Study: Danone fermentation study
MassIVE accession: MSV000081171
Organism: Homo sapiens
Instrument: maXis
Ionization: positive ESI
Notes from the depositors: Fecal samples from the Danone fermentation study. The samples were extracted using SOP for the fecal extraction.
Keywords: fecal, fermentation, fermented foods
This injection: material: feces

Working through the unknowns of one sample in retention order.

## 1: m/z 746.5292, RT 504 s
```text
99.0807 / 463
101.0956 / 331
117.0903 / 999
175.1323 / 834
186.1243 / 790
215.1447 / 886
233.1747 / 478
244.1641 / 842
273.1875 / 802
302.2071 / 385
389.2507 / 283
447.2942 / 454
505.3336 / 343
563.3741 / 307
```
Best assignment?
Fragments with one fitting formula: 99.0807 C6H11O+. No confident formula. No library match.

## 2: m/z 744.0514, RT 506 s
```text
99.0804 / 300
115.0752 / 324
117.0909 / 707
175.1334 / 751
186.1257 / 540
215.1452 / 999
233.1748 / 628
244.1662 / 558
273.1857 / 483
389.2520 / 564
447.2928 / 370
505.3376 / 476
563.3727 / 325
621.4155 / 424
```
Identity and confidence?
Fragments with one fitting formula: 117.0909 C6H13O2+, 115.0752 C6H11O2+, 99.0804 C6H11O+. No confident formula. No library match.

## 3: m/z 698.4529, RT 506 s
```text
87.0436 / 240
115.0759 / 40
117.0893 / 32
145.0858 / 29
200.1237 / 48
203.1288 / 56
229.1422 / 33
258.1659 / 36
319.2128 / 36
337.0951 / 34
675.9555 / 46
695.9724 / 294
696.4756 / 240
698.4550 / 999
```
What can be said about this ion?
Fragments with one fitting formula: 145.0858 C7H13O3+, 87.0436 C4H7O2+. No confident formula. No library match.

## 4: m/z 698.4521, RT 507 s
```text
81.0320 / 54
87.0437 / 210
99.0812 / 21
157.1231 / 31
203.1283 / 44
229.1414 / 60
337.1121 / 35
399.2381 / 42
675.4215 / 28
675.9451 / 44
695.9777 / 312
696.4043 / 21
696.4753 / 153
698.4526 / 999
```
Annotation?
Fragments with one fitting formula: 87.0437 C4H7O2+. No confident formula. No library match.

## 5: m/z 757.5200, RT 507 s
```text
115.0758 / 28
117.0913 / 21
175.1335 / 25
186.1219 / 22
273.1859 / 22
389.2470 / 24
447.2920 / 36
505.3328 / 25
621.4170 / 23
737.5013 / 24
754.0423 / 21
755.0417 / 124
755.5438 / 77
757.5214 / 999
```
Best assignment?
Best ion formula, uncertain: C41H75NO9P+. The selected precursor is its M+1 isotope peak.

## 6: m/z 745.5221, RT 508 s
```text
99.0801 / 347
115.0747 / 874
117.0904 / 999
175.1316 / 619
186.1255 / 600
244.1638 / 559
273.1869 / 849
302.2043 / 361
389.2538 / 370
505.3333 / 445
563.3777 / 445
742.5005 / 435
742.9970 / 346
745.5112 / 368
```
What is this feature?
Fragments with one fitting formula: 99.0801 C6H11O+. No confident formula. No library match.

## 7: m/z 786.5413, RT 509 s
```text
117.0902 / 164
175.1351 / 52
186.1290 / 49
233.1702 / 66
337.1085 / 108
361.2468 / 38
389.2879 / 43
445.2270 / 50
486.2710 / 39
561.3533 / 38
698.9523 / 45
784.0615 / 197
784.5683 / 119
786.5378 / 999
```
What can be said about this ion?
Best ion formula, uncertain: C46H77NO7P+. This scan alone may not settle the call.

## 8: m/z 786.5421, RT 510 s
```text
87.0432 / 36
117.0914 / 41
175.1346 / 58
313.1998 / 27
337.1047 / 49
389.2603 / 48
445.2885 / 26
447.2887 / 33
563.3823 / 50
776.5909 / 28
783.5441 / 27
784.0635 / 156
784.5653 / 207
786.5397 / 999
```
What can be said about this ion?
Fragments: 447.2887 C30H39O3+, 117.0914 C6H13O2+, 87.0432 C4H7O2+. Best ion formula, uncertain: C46H77NO7P+.

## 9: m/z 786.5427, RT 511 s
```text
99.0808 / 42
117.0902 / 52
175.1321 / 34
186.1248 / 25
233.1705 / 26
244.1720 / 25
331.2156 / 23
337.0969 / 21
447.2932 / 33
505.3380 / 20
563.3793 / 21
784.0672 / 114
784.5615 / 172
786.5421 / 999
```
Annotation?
Best ion formula, uncertain: C46H77NO7P+. This scan alone may not settle the call.

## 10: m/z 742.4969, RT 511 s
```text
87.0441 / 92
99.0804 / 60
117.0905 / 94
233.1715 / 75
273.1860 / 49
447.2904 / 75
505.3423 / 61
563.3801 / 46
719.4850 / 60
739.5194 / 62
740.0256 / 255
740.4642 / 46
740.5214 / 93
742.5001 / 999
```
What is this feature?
Fragments with one fitting formula: 117.0905 C6H13O2+, 99.0804 C6H11O+, 87.0441 C4H7O2+. No confident formula. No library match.

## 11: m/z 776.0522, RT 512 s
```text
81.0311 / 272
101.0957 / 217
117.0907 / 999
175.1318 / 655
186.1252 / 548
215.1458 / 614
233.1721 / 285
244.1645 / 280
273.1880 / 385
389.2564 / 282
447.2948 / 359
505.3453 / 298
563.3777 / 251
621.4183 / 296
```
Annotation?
Fragments with one fitting formula: 117.0907 C6H13O2+, 101.0957 C6H13O+. No confident formula. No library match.

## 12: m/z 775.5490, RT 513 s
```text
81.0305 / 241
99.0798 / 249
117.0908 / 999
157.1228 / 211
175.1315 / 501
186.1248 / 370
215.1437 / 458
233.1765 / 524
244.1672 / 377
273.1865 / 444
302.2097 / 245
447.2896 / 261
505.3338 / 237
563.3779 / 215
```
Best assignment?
Fragments with one fitting formula: 117.0908 C6H13O2+. No confident formula. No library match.

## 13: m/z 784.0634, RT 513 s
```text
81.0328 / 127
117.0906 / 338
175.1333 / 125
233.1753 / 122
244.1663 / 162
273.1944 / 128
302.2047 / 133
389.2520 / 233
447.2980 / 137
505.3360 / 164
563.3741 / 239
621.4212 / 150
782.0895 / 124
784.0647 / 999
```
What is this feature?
Fragments with one fitting formula: 117.0906 C6H13O2+. No confident formula. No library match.

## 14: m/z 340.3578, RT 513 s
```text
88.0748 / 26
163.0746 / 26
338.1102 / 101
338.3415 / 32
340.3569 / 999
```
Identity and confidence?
Best ion formula, uncertain: C22H46NO+.

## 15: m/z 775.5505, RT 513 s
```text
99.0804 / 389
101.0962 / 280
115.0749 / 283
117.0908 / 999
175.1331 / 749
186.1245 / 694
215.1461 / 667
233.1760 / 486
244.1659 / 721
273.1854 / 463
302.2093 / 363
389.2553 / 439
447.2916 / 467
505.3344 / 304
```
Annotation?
Fragments with one fitting formula: 117.0908 C6H13O2+, 101.0962 C6H13O+, 99.0804 C6H11O+. No confident formula. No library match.

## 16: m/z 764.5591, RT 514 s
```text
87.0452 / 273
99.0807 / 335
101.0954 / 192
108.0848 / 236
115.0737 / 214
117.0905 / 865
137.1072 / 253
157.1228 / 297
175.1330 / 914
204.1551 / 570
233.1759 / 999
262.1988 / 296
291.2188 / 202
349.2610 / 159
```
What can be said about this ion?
Best ion formula, uncertain: C44H79NO7P+. This scan alone may not settle the call.

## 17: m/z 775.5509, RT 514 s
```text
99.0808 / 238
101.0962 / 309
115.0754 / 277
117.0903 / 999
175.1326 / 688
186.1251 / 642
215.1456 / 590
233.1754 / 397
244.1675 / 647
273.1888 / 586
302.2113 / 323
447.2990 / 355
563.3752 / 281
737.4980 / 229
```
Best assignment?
Fragments with one fitting formula: 115.0754 C6H11O2+, 101.0962 C6H13O+, 99.0808 C6H11O+. No confident formula. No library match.

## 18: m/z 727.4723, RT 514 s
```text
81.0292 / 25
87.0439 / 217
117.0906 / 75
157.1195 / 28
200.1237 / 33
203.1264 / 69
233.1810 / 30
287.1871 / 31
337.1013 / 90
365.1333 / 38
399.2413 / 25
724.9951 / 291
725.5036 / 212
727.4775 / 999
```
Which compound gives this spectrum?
Fragments with one fitting formula: 117.0906 C6H13O2+, 87.0439 C4H7O2+. No confident formula. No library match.

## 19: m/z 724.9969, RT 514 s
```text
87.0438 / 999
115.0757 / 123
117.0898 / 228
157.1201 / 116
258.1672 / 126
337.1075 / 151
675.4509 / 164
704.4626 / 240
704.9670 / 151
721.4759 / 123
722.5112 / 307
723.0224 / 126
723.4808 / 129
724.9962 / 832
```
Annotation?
Fragments with one fitting formula: 115.0757 C6H11O2+, 87.0438 C4H7O2+. No confident formula. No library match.

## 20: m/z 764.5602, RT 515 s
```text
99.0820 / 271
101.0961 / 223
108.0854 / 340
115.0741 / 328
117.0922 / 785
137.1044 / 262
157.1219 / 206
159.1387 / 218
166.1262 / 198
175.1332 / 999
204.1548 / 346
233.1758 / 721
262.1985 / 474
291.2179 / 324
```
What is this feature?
Best ion formula, uncertain: C44H79NO7P+. This scan alone may not settle the call.

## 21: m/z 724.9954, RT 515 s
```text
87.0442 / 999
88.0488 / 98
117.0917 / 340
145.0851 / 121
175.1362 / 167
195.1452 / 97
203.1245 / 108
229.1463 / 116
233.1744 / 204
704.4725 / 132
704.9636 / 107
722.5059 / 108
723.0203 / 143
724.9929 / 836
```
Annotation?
Fragments with one fitting formula: 87.0442 C4H7O2+. No confident formula. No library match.

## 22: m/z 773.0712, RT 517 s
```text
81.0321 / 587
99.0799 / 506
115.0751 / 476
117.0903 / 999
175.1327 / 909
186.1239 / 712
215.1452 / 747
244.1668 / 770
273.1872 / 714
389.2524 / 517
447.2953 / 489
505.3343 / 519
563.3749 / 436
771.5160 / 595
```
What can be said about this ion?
Fragments with one fitting formula: 115.0751 C6H11O2+. No confident formula. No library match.

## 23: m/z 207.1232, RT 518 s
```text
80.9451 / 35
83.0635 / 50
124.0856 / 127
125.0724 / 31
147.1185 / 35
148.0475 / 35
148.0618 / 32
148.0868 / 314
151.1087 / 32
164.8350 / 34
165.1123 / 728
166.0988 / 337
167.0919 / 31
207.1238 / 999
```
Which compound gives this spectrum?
Neutral losses: C2H2O to 165.1123. The ion is C10H15N4O+. This scan alone may not settle the call.

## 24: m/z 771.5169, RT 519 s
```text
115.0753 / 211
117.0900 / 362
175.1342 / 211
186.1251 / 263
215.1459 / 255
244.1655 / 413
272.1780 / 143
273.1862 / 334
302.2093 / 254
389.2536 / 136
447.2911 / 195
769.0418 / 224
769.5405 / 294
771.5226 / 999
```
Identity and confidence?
Fragments with one fitting formula: 115.0753 C6H11O2+. No confident formula. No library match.

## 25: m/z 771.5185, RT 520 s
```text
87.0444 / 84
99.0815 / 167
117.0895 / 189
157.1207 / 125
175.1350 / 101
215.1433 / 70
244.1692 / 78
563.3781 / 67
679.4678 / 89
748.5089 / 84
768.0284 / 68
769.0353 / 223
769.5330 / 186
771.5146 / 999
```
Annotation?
Fragments with one fitting formula: 87.0444 C4H7O2+. No confident formula. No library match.

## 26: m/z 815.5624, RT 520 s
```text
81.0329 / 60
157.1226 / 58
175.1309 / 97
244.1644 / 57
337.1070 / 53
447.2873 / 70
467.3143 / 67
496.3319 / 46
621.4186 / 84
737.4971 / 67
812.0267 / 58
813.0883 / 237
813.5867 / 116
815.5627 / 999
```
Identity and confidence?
Fragments with one fitting formula: 157.1226 C9H17O2+. No confident formula. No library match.

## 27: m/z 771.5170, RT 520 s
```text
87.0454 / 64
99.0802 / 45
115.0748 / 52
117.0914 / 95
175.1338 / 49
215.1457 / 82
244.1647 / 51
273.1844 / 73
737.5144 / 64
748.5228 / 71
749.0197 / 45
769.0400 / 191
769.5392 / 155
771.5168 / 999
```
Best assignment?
Fragments with one fitting formula: 117.0914 C6H13O2+, 99.0802 C6H11O+. No confident formula. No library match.

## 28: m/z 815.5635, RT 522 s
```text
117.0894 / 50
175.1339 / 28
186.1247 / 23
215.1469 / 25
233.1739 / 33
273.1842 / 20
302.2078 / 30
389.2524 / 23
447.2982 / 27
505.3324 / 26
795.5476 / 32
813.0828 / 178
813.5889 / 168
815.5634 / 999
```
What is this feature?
No confident formula. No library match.

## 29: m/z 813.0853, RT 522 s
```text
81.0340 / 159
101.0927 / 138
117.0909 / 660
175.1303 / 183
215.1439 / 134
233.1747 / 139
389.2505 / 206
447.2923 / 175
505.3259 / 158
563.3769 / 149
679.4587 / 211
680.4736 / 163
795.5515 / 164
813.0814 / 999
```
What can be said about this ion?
Fragments with one fitting formula: 117.0909 C6H13O2+, 81.0340 C5H5O+. No confident formula. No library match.
